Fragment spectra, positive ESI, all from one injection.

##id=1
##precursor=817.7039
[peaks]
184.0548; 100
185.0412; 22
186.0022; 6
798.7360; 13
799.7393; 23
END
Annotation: Tentative composition C47H96N2O6P+. What was isolated is the M+2 isotope of that ion. Retention time: 1443 s.

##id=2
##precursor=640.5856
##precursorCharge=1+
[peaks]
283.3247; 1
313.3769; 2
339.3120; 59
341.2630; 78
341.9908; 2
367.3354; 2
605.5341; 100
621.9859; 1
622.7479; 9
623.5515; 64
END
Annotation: Tentative composition C39H78NO5+. Retention time: 1443 s.

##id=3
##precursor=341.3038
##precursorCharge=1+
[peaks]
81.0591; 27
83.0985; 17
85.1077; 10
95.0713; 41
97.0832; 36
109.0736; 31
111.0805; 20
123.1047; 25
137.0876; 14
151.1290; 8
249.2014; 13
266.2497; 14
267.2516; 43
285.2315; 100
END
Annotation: Tentative composition C21H41O3+. This scan alone may not settle the call. Some main peaks are unassigned, so the spectrum may be mixed. Retention time: 1444 s.

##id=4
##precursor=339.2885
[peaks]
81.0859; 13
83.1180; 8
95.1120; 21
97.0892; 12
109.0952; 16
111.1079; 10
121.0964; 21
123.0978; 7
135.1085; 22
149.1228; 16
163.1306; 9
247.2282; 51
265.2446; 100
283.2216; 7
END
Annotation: Tentative composition C21H39O3+. May be an in-source fragment. Some main peaks are unassigned, so the spectrum may be mixed. Retention time: 1445 s.

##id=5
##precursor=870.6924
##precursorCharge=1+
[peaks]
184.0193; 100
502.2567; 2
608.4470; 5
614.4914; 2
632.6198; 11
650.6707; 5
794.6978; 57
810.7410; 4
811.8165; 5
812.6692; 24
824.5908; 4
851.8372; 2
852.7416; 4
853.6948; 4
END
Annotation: The ion is C50H97NO8P+. This scan alone may not settle the call. Retention time: 1450 s.

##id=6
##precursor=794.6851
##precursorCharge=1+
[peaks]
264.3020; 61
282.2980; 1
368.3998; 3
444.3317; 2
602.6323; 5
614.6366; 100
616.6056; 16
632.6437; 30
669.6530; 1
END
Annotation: Ion C48H92NO7+, likely [M+H-H2O]+ of C48H93NO8; structure open. Class: Sphingolipids. This scan alone may not settle the call. (p = 0.92). Retention time: 1454 s.

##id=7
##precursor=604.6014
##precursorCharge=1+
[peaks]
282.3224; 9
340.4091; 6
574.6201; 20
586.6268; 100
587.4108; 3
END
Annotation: Likely inorganic or metal-containing ion. (p = 0.80). Retention time: 1456 s.

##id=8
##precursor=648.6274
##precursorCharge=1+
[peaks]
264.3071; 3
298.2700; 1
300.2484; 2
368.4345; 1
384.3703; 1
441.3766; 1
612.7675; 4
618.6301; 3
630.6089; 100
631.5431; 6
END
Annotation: Tentative composition C42H82NO3+. Retention time: 1457 s.

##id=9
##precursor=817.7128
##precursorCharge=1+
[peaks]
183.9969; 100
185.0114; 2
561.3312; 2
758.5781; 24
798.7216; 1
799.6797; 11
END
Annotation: Tentative composition C47H98N2O6P+. This scan alone may not settle the call. Some main peaks are unassigned, so the spectrum may be mixed. Retention time: 1459 s.

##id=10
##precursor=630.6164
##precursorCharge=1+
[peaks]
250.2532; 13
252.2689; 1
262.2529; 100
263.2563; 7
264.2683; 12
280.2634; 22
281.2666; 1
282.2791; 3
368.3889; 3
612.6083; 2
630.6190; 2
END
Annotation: Tentatively the lipid Cer 42:2;O2 (C42H81NO3, [M+H-H2O]+). (p = 0.65). Retention time: 1464 s.
Assigned peaks: 250.2532 = C17H32N+; 262.2529 = C18H32N+; 264.2683 = C18H34N+; 280.2634 = C18H34NO+; 630.6190 = C42H80NO2+ (precursor)

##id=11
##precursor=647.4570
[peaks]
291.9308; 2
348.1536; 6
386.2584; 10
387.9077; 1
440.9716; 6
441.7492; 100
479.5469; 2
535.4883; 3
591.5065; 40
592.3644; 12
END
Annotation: The ion is C42H64O3P+. This scan alone may not settle the call. Some main peaks are unassigned, so the spectrum may be mixed. Retention time: 1466 s.

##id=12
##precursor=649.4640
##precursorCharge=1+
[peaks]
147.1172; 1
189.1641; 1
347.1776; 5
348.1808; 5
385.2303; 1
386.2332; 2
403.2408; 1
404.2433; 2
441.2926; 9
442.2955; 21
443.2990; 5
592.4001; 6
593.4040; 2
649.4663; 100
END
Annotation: Tentative composition C42H64O3P+. What was isolated is the M+2 isotope of that ion. Retention time: 1467 s.

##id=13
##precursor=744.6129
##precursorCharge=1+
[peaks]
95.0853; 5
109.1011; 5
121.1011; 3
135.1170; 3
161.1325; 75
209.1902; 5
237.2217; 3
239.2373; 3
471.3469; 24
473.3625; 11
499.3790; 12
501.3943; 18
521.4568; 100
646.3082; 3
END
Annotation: Tentative composition C46H82NO6+. Retention time: 1467 s.
Assigned peaks: 95.0853 = C7H11+; 109.1011 = C8H13+; 161.1325 = C12H17+; 209.1902 = C14H25O+; 471.3469 = C30H47O4+; 473.3625 = C30H49O4+; 499.3790 = C32H51O4+; 501.3943 = C32H53O4+; 521.4568 = C33H61O4+

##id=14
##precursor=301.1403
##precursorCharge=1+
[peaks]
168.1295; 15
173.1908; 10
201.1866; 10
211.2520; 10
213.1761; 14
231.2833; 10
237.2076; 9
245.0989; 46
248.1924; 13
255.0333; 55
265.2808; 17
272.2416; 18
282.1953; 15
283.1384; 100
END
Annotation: Tentative composition C16H22NaO4+. This scan alone may not settle the call. Retention time: 1474 s.

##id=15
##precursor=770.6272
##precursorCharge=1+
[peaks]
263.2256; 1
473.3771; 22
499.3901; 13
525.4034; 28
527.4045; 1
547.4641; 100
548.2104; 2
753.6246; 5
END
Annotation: Tentative composition C48H84NO6+. This scan alone may not settle the call. Retention time: 1474 s.

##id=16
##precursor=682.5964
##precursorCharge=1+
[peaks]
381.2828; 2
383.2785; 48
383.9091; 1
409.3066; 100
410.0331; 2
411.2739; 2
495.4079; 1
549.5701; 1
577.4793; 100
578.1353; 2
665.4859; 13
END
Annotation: The ion is C41H80NO6+. This scan alone may not settle the call. Some main peaks are unassigned, so the spectrum may be mixed. Retention time: 1476 s.

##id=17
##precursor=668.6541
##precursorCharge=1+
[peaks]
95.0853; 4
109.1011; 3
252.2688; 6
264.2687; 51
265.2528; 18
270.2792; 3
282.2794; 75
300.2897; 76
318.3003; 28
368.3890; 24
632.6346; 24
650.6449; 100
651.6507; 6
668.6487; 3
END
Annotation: Probably Cer 42:0;O3, C42H85NO4, as [M+H]+. (p = 0.72). Retention time: 1479 s.
Assigned peaks: 95.0853 = C7H11+; 252.2688 = C17H34N+; 264.2687 = C18H34N+; 265.2528 = C18H33O+; 282.2794 = C18H36NO+; 300.2897 = C18H38NO2+; 318.3003 = C18H40NO3+; 368.3890 = C24H50NO+; 632.6346 = C42H82NO2+ loss of 2 H2O; 650.6449 = C42H84NO3+ loss of H2O; 668.6487 = C42H86NO4+ (precursor)

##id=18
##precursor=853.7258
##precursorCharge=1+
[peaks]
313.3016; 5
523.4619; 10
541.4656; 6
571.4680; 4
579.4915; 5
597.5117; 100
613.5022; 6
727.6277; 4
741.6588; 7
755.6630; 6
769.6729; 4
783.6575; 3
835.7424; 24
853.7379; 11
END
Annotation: Tentative composition C55H97O6+. Retention time: 1488 s.

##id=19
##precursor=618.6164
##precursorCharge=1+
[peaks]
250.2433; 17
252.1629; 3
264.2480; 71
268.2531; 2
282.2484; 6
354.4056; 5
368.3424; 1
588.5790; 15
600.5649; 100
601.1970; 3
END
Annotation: The ion is C41H80NO2+. This scan alone may not settle the call. Some main peaks are unassigned, so the spectrum may be mixed. Retention time: 1493 s.

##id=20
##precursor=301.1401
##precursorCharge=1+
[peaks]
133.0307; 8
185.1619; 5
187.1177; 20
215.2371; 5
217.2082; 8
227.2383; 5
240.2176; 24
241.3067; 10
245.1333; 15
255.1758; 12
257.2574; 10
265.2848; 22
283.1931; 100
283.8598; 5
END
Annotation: The ion is C16H22NaO4+. Another ion of the same compound would help confirm this. Some main peaks are unassigned, so the spectrum may be mixed. Retention time: 1495 s.

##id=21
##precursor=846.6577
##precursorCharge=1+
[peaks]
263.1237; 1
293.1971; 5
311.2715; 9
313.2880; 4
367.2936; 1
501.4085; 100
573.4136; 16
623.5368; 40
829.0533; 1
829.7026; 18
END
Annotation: Tentative composition C54H88NO6+. Retention time: 1495 s.
Assigned peaks: 501.4085 = C36H53O+; 573.4136 = C35H57O6+; 623.5368 = C42H71O3+

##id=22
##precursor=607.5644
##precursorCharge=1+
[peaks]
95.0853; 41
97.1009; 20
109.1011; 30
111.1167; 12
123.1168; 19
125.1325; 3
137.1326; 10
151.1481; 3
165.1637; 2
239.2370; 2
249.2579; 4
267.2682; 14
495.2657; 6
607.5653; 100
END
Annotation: The ion is C39H75O4+. Class: Glycerolipids. (p = 1.00). Retention time: 1495 s.
Assigned peaks: 95.0853 = C7H11+; 97.1009 = C7H13+; 109.1011 = C8H13+; 111.1167 = C8H15+; 123.1168 = C9H15+; 125.1325 = C9H17+; 137.1326 = C10H17+; 151.1481 = C11H19+; 165.1637 = C12H21+; 239.2370 = C16H31O+; 249.2579 = C18H33+; 267.2682 = C18H35O+; 607.5653 = C39H75O4+ (precursor)

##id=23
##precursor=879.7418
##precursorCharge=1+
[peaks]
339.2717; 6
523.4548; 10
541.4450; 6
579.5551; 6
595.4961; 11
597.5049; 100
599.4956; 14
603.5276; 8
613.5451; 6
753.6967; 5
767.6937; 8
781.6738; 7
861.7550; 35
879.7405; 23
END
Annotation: Tentative composition C57H99O6+. Retention time: 1496 s.

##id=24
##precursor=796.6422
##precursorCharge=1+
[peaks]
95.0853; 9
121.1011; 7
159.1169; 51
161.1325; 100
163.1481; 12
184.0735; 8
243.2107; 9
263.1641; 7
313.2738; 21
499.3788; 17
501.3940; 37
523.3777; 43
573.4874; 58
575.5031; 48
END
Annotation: Tentative composition C50H86NO6+. Retention time: 1497 s.
Assigned peaks: 95.0853 = C7H11+; 121.1011 = C9H13+; 159.1169 = C12H15+; 161.1325 = C12H17+; 163.1481 = C12H19+; 243.2107 = C18H27+; 263.1641 = C16H23O3+; 313.2738 = C19H37O3+; 499.3788 = C32H51O4+; 501.3940 = C32H53O4+; 523.3777 = C34H51O4+; 573.4874 = C37H65O4+; 575.5031 = C37H67O4+

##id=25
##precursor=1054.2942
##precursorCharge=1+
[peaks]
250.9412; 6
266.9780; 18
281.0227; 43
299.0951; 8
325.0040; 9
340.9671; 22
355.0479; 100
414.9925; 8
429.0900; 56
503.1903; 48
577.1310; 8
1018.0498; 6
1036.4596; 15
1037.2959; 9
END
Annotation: Likely siloxane background ion. This scan alone may not settle the call. (p = 0.93). Retention time: 1499 s.

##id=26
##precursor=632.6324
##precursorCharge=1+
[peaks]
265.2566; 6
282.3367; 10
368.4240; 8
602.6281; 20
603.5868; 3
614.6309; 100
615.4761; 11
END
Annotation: Tentative composition C42H82NO2+. Retention time: 1505 s.

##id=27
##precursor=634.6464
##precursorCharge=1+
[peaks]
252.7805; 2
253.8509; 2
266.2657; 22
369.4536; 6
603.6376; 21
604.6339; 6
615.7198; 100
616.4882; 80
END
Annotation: Likely inorganic or metal-containing ion. This scan alone may not settle the call. (p = 0.78). Retention time: 1506 s.

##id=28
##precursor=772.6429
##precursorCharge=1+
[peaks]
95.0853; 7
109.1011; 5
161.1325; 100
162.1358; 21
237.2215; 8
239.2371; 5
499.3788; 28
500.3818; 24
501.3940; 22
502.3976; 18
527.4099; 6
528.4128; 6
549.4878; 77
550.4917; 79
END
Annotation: Tentative composition C48H86NO6+. Retention time: 1510 s.
Assigned peaks: 95.0853 = C7H11+; 109.1011 = C8H13+; 161.1325 = C12H17+; 237.2215 = C16H29O+; 239.2371 = C16H31O+; 499.3788 = C32H51O4+; 501.3940 = C32H53O4+; 527.4099 = C34H55O4+; 549.4878 = C35H65O4+

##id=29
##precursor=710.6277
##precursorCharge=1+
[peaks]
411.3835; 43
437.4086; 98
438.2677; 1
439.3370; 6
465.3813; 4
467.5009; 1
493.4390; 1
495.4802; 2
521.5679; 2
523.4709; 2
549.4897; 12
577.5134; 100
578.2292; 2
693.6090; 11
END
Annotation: Tentative composition C43H84NO6+. Retention time: 1511 s.

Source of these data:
Species: Homo sapiens
Sample: method: LC-MS positive mode, Orbitrap Velos, CSH column; extract: modified Folch chloroform/methanol; material: plasma
Study: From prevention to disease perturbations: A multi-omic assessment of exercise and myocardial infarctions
